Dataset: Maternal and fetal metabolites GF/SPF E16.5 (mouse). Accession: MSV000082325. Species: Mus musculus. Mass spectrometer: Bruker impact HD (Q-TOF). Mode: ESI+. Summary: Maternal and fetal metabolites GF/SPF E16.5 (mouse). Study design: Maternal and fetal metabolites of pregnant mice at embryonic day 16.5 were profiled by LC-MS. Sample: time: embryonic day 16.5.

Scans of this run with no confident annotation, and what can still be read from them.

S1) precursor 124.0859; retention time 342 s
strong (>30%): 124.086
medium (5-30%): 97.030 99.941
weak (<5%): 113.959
Best ion formula, uncertain: C6H10N3+. This scan alone may not settle the call.

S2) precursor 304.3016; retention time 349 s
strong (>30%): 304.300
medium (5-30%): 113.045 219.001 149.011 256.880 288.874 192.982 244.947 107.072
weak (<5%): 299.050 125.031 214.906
Best ion formula, uncertain: C21H38N+. This scan alone may not settle the call.

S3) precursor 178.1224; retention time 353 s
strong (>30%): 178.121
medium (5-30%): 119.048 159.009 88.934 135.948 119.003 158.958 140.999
Best ion formula, uncertain: C11H16NO+.

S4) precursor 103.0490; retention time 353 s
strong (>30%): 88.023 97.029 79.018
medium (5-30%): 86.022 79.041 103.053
Losses from the precursor: NH3 to 86.022.

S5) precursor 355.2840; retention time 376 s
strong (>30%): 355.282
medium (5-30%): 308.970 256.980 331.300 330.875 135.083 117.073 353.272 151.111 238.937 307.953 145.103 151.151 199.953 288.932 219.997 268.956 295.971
Composition C21H39O4+; not identified further. This scan alone may not settle the call.

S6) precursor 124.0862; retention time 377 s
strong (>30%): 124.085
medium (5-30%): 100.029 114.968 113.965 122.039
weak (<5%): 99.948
Best ion formula, uncertain: C6H10N3+.

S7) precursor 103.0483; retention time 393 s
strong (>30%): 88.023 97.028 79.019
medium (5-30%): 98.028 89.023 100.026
Not annotated.

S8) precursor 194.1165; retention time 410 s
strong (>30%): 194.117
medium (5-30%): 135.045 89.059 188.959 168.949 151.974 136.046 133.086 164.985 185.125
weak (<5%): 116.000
Best ion formula, uncertain: C11H16NO2+.

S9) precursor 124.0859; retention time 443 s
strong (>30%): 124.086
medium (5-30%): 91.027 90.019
Composition C6H10N3+; not identified further. This scan alone may not settle the call.

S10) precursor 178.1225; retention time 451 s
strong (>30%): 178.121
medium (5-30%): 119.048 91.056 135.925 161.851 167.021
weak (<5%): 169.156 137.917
Best ion formula, uncertain: C11H16NO+. This scan alone may not settle the call.

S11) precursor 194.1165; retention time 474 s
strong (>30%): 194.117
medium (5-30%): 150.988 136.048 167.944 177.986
Best ion formula, uncertain: C11H16NO2+.

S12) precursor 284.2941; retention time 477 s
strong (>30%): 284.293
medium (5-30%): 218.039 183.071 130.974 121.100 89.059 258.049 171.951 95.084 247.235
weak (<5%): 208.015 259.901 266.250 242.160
Best ion formula, uncertain: C18H38NO+.

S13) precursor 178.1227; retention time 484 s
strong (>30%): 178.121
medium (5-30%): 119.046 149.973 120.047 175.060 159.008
Best ion formula, uncertain: C11H16NO+.

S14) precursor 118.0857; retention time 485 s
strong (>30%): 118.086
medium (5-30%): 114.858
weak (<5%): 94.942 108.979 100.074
Best ion formula, uncertain: C5H12NO2+.

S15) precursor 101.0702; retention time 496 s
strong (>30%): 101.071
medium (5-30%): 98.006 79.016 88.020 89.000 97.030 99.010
Best ion formula, uncertain: C4H9N2O+. This scan alone may not settle the call.
